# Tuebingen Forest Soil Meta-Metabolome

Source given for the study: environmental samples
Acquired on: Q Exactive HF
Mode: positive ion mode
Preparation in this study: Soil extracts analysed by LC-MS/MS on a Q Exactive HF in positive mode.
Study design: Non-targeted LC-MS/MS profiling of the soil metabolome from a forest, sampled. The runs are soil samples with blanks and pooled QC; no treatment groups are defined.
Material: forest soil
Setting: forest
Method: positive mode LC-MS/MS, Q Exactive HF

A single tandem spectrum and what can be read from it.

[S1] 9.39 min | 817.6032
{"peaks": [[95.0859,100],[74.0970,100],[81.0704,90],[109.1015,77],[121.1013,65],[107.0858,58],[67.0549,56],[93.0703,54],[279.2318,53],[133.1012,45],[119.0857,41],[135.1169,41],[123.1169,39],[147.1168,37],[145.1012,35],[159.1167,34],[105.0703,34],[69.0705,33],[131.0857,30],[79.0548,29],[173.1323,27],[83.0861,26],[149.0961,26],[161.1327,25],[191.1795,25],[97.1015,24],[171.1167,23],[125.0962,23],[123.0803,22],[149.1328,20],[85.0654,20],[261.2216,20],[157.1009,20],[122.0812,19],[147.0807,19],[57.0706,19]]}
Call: Small ions: 161.1327 C12H17+, 149.1328 C11H17+, 125.0962 C8H13O+, 123.0803 C8H11O+, 122.0812 C4H12NO3+, 119.0857 C9H11+, 109.1015 C8H13+, 107.0858 C8H11+, 105.0703 C8H9+, 97.1015 C7H13+, 95.0859 C7H11+, 93.0703 C7H9+, 83.0861 C6H11+, 81.0704 C6H9+, 79.0548 C6H7+. No confident formula. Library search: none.
